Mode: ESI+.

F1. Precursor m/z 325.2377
79.055   0.05 [C6H7+] / 81.070   0.27 [C6H9+] / 83.086   0.05 [C6H11+] / 85.101   0.17 [C6H13+] /
93.070   0.09 [C7H9+] / 95.086   0.24 [C7H11+] / 97.065   0.05 [C6H9O+] / 105.070   0.06 [C8H9+] /
107.086   0.12 [C8H11+] / 109.065   0.13 [C7H9O+] / 109.101   0.14 [C8H13+] / 113.096   0.18 [C7H13O+] /
119.086   0.08 [C9H11+] / 121.101   0.14 [C9H13+] / 123.081   0.06 [C8H11O+] / 123.117   0.11 [C9H15+] /
125.096   0.06 [C8H13O+] / 131.086   0.07 [C10H11+] / 133.102   0.08 [C10H13+] / 135.117   0.10 [C10H15+] /
141.128   0.52 [C9H17O+] / 155.107   1.00 [C9H15O2+] / 159.117   0.06 [C12H15+] / 175.112   0.05 [C12H15O+] /
187.112   0.06 / 191.107   0.07 / 209.117   0.32 [C12H17O3+] / 223.206   0.40 [C15H27O+] /
237.110   0.19 / 247.170   0.07 [C16H23O2+ (loss of C3H10O2)] / 251.201   0.06 [C16H27O2+ (loss of C3H6O2)] / 265.181   0.05 [C16H25O3+ (loss of C3H8O)] /
279.196   0.08 [C17H27O3+ (loss of C2H6O)] / 307.193   0.06 / 308.194   0.06 / 325.241   0.14 [C19H33O4+ (precursor)]
What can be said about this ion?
Best ion formula, uncertain: C19H33O4+. RT = 9.7 min

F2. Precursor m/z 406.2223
81.070   0.20 [C6H9+] / 95.086   0.32 [C7H11+] / 96.044   0.21 / 98.060   0.19 /
100.040   0.35 / 107.086   0.24 [C8H11+] / 109.101   0.19 [C8H13+] / 119.086   0.24 [C9H11+] /
121.101   0.21 [C9H13+] / 126.055   0.30 / 133.101   0.40 [C10H13+] / 145.101   0.22 [C11H13+] /
154.086   0.53 [C8H12NO2+] / 157.101   0.24 [C12H13+] / 159.117   0.27 [C12H15+] / 171.117   0.20 [C13H15+] /
173.096   0.23 [C12H13O+] / 215.107   0.21 [C14H15O2+] / 283.170   0.26 [C19H23O2+] / 297.184   0.18 /
311.163   0.21 / 315.195   0.19 [C20H27O3+ (loss of C2H5NO3)] / 325.180   0.41 [C21H25O3+ (loss of CH7NO3)] / 328.228   0.39 [C21H30NO2+ (loss of CH2O4)] /
329.175   0.27 [C20H25O4+ (loss of C2H7NO2)] / 343.153   0.23 / 343.191   0.65 [C21H27O4+ (loss of CH5NO2)] / 353.175   0.34 [C22H25O4+ (loss of 2 H2O + NH3)] /
356.223   0.29 / 357.170   0.27 [C21H25O5+ (loss of CH7NO)] / 360.254   0.22 / 371.186   0.93 [C22H27O5+ (loss of H2O + NH3)] /
371.224   0.18 / 388.250   0.26 / 389.149   0.26 / 389.198   1.00
Annotation?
Best ion formula, uncertain: C22H32NO6+. RT = 8.3 min

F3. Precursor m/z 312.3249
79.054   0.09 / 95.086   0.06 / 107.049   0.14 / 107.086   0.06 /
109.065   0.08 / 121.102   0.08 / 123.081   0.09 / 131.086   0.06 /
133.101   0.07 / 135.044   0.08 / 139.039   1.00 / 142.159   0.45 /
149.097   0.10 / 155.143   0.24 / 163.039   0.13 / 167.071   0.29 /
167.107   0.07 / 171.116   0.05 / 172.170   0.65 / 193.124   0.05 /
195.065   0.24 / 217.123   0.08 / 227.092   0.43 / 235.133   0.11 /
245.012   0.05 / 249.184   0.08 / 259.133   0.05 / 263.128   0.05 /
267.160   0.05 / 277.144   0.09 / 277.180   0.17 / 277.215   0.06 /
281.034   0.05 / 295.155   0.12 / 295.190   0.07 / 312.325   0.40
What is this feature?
Small ions: 172.170 C10H22NO+, 155.143 C10H19O+, 142.159 C9H20N+, 109.065 C7H9O+, 107.086 C8H11+, 107.049 C7H7O+, 95.086 C7H11+, 79.054 C6H7+. No confident formula. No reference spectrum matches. RT = 9.1 min

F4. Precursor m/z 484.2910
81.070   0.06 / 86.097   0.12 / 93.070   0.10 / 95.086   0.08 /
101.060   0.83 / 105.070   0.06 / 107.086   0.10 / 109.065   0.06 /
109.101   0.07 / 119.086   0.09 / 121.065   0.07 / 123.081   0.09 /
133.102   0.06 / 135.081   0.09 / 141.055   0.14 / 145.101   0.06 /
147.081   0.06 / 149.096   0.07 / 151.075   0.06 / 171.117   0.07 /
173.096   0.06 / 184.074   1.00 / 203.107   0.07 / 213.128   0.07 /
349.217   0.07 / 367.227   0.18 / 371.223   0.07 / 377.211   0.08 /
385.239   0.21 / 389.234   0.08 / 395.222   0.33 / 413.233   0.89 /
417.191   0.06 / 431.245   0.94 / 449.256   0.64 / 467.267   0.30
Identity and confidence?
Tentative formulas, best first: C25H42NO8+ (score 0.89, explains 81%). If C25H42NO8+: fragments: 431.245 C25H35O6+, 413.233 C25H33O5+, 395.222 C25H31O4+, 385.239 C24H33O4+, 371.223 C23H31O4+, 367.227 C24H31O3+, 349.217 C24H29O2+, 213.128 C15H17O+, 203.107 C13H15O2+, 173.096 C12H13O+, 171.117 C13H15+, 151.075 C9H11O2+, 149.096 C10H13O+, 147.081 C10H11O+, 145.101 C11H13+, 141.055 C7H9O3+, 135.081 C9H11O+, 133.102 C10H13+, 123.081 C8H11O+, 121.065 C8H9O+, 119.086 C9H11+, 109.101 C8H13+, 109.065 C7H9O+, 107.086 C8H11+, 105.070 C8H9+, 101.060 C5H9O2+, 95.086 C7H11+, 93.070 C7H9+, 81.070 C6H9+. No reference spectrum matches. RT = 8.7 min

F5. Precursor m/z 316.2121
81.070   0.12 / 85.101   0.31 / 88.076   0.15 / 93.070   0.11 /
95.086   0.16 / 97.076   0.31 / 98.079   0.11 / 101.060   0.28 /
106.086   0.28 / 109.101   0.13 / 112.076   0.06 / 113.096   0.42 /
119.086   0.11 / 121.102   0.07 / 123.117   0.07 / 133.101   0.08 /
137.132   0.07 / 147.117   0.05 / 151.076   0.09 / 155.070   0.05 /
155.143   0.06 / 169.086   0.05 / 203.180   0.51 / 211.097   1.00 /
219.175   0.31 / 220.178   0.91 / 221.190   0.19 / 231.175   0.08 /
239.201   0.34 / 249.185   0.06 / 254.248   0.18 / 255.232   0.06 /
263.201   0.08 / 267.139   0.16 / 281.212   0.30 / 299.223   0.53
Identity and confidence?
Best ion formula, uncertain: C16H30NO5+. This scan alone may not settle the call. Much of the strong signal is not assigned to this ion. RT = 10.3 min

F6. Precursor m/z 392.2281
97.065   0.03 / 111.044   0.06 [C6H7O2+] / 119.086   0.03 / 143.071   0.05 [C7H11O3+] /
149.024   1.00 [C8H5O3+] / 150.027   0.47 / 154.123   0.03 / 156.138   0.04 /
161.081   0.03 / 167.034   0.09 [C8H7O4+] / 168.037   0.04 / 215.127   0.09 [C11H19O4+] /
265.123   0.06 / 269.153   0.03 / 283.134   0.03 / 297.149   0.07 /
315.159   0.03 / 325.145   0.03 / 329.175   0.05 / 329.212   0.04 /
343.155   0.05 / 357.169   0.05 / 357.208   0.07 / 374.306   0.15 /
375.178   0.05 / 375.221   0.05
Annotation?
Best ion formula, uncertain: C18H34NO8+. RT = 9.4 min

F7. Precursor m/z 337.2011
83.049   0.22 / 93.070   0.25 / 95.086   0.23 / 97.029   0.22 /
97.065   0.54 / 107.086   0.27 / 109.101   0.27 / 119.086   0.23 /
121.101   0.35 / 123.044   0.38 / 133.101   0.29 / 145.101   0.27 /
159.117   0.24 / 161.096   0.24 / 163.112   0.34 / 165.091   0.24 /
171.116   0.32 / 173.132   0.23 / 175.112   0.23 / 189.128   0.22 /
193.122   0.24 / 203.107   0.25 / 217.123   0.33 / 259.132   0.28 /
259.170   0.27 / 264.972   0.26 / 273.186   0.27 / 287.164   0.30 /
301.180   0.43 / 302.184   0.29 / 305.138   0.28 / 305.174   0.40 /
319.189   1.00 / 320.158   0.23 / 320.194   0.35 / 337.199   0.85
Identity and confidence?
Mass differences fit CH4O to 305.174, 2 H2O to 301.180, CH2O2 + H2O to 273.186. Small ions: 173.132 C13H17+, 163.112 C11H15O+, 161.096 C11H13O+, 159.117 C12H15+, 145.101 C11H13+, 133.101 C10H13+, 123.044 C7H7O2+, 121.101 C9H13+, 119.086 C9H11+, 109.101 C8H13+, 107.086 C8H11+, 97.065 C6H9O+, 97.029 C5H5O2+, 95.086 C7H11+, 93.070 C7H9+, 83.049 C5H7O+. No confident formula. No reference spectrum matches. RT = 8.6 min

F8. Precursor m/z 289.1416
81.070   0.02 [C6H9+] / 93.070   0.03 [C7H9+] / 95.086   0.03 [C7H11+] / 99.081   0.03 [C6H11O+] /
107.086   0.03 [C8H11+] / 109.101   0.03 [C8H13+] / 119.086   0.03 [C9H11+] / 121.101   0.03 [C9H13+] /
123.081   0.03 [C8H11O+] / 145.102   0.02 [C11H13+] / 151.075   0.05 [C9H11O2+] / 157.101   0.03 [C12H13+] /
159.117   0.03 [C12H15+] / 169.101   0.02 [C13H13+] / 171.117   0.03 [C13H15+] / 173.096   0.03 [C12H13O+] /
173.133   0.03 [C13H17+] / 183.117   0.03 [C14H15+] / 183.174   0.03 / 185.133   0.03 [C14H17+] /
187.112   0.06 [C13H15O+] / 189.127   0.02 [C13H17O+] / 201.091   0.03 [C13H13O2+ (loss of C2H9NaO2)] / 201.128   0.03 [C14H17O+ (loss of CH5NaO3)] /
211.113   0.03 [C15H15O+ (loss of H7NaO3)] / 213.127   0.02 [C15H17O+ (loss of H5NaO3)] / 215.106   0.04 [C14H15O2+ (loss of CH7NaO2)] / 225.164   0.04 /
229.123   0.07 [C15H17O2+ (loss of H5NaO2)] / 229.159   0.04 / 243.139   0.03 / 243.175   0.19 /
257.118   0.03 / 271.133   0.03 / 271.169   0.11 / 289.141   1.00 [C15H22NaO4+ (precursor)]
What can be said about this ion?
Likely formula C15H22O4 ([M+Na]+, ion C15H22NaO4+). RT = 9.2 min

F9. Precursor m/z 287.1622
85.065   0.03 [C5H9O+] / 93.070   0.03 [C7H9+] / 105.070   0.04 [C8H9+] / 107.085   0.03 [C8H11+] /
109.065   0.03 [C7H9O+] / 109.101   0.03 [C8H13+] / 119.086   0.04 [C9H11+] / 121.101   0.04 [C9H13+] /
133.101   0.04 [C10H13+] / 137.060   0.03 [C8H9O2+] / 145.101   0.03 [C11H13+] / 149.096   0.08 [C10H13O+] /
157.101   0.04 [C12H13+] / 159.117   0.06 [C12H15+] / 171.117   0.05 [C13H15+] / 173.133   0.03 [C13H17+] /
181.101   0.03 [C14H13+] / 183.117   0.03 [C14H15+] / 185.096   0.05 [C13H13O+] / 185.133   0.03 [C14H17+] /
187.112   0.05 [C13H15O+] / 199.111   0.04 [C14H15O+ (loss of C2H9NaO2)] / 199.148   0.03 [C15H19+ (loss of CH5NaO3)] / 203.107   0.03 [C13H15O2+ (loss of C3H9NaO)] /
205.123   0.03 [C13H17O2+ (loss of C3H7NaO)] / 209.133   0.03 [C16H17+ (loss of H7NaO3)] / 211.112   0.04 / 213.091   0.03 /
213.127   0.03 [C15H17O+ (loss of CH7NaO2)] / 227.107   0.07 / 227.143   0.08 [C16H19O+ (loss of H5NaO2)] / 229.123   0.14 /
241.159   0.07 / 245.154   0.06 [C16H21O2+ (loss of H3NaO)] / 269.154   0.12 / 287.163   1.00 [C16H24NaO3+ (precursor)]
Identity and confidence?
Likely formula C16H24O3 ([M+Na]+, ion C16H24NaO3+). RT = 9.4 min

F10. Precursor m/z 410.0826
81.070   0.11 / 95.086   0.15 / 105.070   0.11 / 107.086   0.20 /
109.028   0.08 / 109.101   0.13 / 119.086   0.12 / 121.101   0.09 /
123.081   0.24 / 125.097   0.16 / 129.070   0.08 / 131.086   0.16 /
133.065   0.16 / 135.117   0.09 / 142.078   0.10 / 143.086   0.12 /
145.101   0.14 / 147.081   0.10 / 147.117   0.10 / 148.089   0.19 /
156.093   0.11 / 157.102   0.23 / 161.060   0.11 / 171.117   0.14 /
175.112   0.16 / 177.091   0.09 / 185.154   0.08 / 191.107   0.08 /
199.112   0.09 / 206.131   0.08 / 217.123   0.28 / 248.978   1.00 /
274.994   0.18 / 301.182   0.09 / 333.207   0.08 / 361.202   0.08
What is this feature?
Small ions: 171.117 C13H15+, 157.102 C12H13+, 147.117 C11H15+, 145.101 C11H13+, 143.086 C11H11+, 135.117 C10H15+, 131.086 C10H11+, 129.070 C10H9+, 125.097 C8H13O+, 123.081 C8H11O+, 121.101 C9H13+, 119.086 C9H11+, 109.101 C8H13+, 109.028 C6H5O2+, 107.086 C8H11+, 105.070 C8H9+, 95.086 C7H11+, 81.070 C6H9+. No confident formula. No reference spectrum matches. RT = 10.1 min

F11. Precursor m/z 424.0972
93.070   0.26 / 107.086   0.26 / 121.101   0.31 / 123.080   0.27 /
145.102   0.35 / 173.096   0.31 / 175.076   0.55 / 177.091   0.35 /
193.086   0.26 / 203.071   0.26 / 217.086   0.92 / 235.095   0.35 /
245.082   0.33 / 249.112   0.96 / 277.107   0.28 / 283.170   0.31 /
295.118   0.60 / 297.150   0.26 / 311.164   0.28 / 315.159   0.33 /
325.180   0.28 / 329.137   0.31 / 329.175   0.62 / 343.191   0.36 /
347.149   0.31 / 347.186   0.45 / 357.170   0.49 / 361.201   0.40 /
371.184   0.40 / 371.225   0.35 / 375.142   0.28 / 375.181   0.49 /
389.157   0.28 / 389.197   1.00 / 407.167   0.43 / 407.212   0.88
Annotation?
Small ions: 145.102 C11H13+, 123.080 C8H11O+, 121.101 C9H13+, 107.086 C8H11+, 93.070 C7H9+. No confident formula. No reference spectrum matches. RT = 8.4 min

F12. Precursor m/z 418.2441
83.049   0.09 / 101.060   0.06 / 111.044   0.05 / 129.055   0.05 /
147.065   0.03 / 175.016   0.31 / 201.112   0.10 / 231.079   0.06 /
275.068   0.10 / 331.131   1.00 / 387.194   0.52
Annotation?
The ion is C20H36NO8+. This scan alone may not settle the call. Much of the strong signal is not assigned to this ion. RT = 9.4 min

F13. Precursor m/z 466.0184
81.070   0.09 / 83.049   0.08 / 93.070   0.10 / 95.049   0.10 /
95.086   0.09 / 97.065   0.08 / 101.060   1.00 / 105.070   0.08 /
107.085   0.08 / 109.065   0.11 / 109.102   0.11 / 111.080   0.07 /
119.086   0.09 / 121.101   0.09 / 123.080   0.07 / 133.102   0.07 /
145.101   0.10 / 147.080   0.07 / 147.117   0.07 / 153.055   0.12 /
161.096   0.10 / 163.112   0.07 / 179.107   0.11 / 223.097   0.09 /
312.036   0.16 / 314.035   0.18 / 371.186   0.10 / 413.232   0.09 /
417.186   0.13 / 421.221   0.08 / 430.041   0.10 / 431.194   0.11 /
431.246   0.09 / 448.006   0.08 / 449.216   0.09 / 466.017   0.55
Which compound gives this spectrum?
Small ions: 163.112 C11H15O+, 153.055 C8H9O3+, 147.117 C11H15+, 145.101 C11H13+, 133.102 C10H13+, 123.080 C8H11O+, 121.101 C9H13+, 119.086 C9H11+, 111.080 C7H11O+, 109.102 C8H13+, 109.065 C7H9O+, 107.085 C8H11+, 105.070 C8H9+, 101.060 C5H9O2+, 97.065 C6H9O+, 95.086 C7H11+, 95.049 C6H7O+, 93.070 C7H9+, 83.049 C5H7O+, 81.070 C6H9+. No confident formula. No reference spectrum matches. RT = 9.3 min

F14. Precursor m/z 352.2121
81.070   0.33 [C6H9+] / 95.086   0.47 [C7H11+] / 107.086   0.25 [C8H11+] / 121.101   0.22 [C9H13+] /
123.081   0.23 [C8H11O+] / 134.060   0.23 [C8H8NO+] / 146.061   0.21 [C9H8NO+] / 148.076   0.24 [C9H10NO+] /
175.148   0.37 [C13H19+] / 176.107   0.50 [C11H14NO+] / 188.107   0.38 [C12H14NO+] / 194.118   0.49 [C11H16NO2+] /
204.138   0.25 [C13H18NO+] / 214.123   0.52 / 232.134   0.95 [C14H18NO2+] / 234.113   0.61 [C13H16NO3+] /
235.170   0.22 [C15H23O2+] / 250.144   0.50 [C14H20NO3+] / 257.189   0.26 / 270.186   0.30 [C18H24NO+ (loss of CH6O4)] /
271.170   0.23 [C18H23O2+ (loss of CH7NO3)] / 275.164   0.21 [C17H23O3+ (loss of C2H7NO2)] / 275.201   0.30 [C18H27O2+ (loss of CH3NO3)] / 288.196   0.35 [C18H26NO2+ (loss of CH2O2 + H2O)] /
289.180   0.32 [C18H25O3+ (loss of CH5NO2)] / 298.180   0.56 [C19H24NO2+ (loss of 3 H2O)] / 299.164   0.22 [C19H23O3+ (loss of 2 H2O + NH3)] / 299.201   0.78 /
303.159   0.31 [C18H23O4+ (loss of CH7NO)] / 316.191   0.42 [C19H26NO3+ (loss of 2 H2O)] / 317.175   0.61 [C19H25O4+ (loss of H2O + NH3)] / 317.212   0.52 /
334.203   0.39 / 335.186   0.65 [C19H27O5+ (loss of NH3)] / 335.221   0.34 / 352.214   1.00 [C19H30NO5+ (precursor)]
Which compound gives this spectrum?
Likely formula C19H29NO5 ([M+H]+, ion C19H30NO5+). RT = 9.2 min

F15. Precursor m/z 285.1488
81.070   0.08 [C6H9+] / 85.029   0.14 [C4H5O2+] / 95.086   0.07 [C7H11+] / 97.065   0.10 [C6H9O+] /
107.086   0.11 [C8H11+] / 109.101   0.08 [C8H13+] / 121.065   0.09 [C8H9O+] / 121.102   0.08 [C9H13+] /
123.044   0.09 [C7H7O2+] / 135.080   0.08 [C9H11O+] / 147.117   0.07 [C11H15+] / 161.096   0.08 [C11H13O+] /
163.076   0.11 [C10H11O2+] / 171.116   0.07 [C13H15+] / 175.076   0.07 [C11H11O2+] / 175.112   0.07 [C12H15O+] /
183.080   0.07 [C13H11O+] / 183.117   0.14 [C14H15+] / 189.127   0.07 [C13H17O+ (loss of C5H4O2)] / 197.133   0.11 [C15H17+ (loss of C3H4O3)] /
201.091   0.08 [C13H13O2+ (loss of C5H8O)] / 201.128   0.07 [C14H17O+ (loss of C4H4O2)] / 211.113   0.10 [C15H15O+ (loss of C3H6O2)] / 211.148   0.09 [C16H19+ (loss of C2H2O3)] /
225.092   0.28 [C15H13O2+ (loss of C3H8O)] / 225.128   0.41 [C16H17O+ (loss of C2H4O2)] / 225.149   0.09 / 229.086   0.26 [C14H13O3+ (loss of C4H8)] /
239.107   0.07 [C16H15O2+ (loss of C2H6O)] / 239.144   0.15 [C17H19O+ (loss of CH2O2)] / 240.233   0.75 / 243.138   0.23 [C16H19O2+ (loss of C2H2O)] /
253.144   0.07 / 257.154   0.07 [C17H21O2+ (loss of CO)] / 267.138   0.19 [C18H19O2+ (loss of H2O)] / 285.149   1.00 [C18H21O3+ (precursor)]
What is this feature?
The ion is C18H21O3+. RT = 8.4 min

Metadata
Source given for the study: Ocean Environmental Samples
MS platform: Q Exactive
Method: Q Exactive LC-MS
Project: 220420 PlumesBlooms EnvMetabOrbi
